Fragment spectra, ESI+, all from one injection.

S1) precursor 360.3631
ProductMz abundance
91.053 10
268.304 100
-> Composition C25H46N+; not identified further. A better scan would help confirm this. Some main peaks are unassigned, so the spectrum may be mixed. Elutes at 9.3 min.

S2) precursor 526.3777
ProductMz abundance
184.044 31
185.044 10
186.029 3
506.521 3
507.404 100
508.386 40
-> Best ion formula, uncertain: C26H55NO7P+. What was isolated is the M+2 isotope of that ion. Elutes at 9.4 min.

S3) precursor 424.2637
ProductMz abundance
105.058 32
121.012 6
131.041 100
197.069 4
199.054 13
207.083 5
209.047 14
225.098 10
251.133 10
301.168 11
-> Composition C30H34NO+; not identified further. A better scan would help confirm this. Some main peaks are unassigned, so the spectrum may be mixed. Elutes at 9.4 min.

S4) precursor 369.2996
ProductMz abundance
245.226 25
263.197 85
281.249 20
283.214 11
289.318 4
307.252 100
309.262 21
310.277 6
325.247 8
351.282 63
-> Best ion formula, uncertain: C22H41O4+. A better scan would help confirm this. Some main peaks are unassigned, so the spectrum may be mixed. Elutes at 9.4 min.

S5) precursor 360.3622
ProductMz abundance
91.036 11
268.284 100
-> Best ion formula, uncertain: C25H46N+. Some main peaks are unassigned, so the spectrum may be mixed. Elutes at 9.5 min.

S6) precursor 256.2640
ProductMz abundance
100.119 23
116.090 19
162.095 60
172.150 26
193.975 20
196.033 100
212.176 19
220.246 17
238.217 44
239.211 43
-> Best ion formula, uncertain: C16H34NO+. A better scan would help confirm this. Some main peaks are unassigned, so the spectrum may be mixed. Elutes at 9.5 min.

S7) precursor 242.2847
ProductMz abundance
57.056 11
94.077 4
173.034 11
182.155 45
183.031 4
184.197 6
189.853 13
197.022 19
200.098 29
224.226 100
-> Composition C16H36N+; not identified further. Some main peaks are unassigned, so the spectrum may be mixed. Elutes at 9.5 min.

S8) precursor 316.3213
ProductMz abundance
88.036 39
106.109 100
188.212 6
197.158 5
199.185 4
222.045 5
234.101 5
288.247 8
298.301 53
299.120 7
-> Best ion formula, uncertain: C19H42NO2+. Some main peaks are unassigned, so the spectrum may be mixed. Elutes at 9.6 min.

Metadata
Organism or sample type: Homo sapiens
Mass spectrometer: LTQ Orbitrap Velos
Preparation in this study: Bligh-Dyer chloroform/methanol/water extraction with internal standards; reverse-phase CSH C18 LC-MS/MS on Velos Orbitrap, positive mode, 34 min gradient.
Strain: HEK293T-ACE2
Treatment: SARS-CoV-2 infection (USA-WA1/2020)
Material: cells
Dataset: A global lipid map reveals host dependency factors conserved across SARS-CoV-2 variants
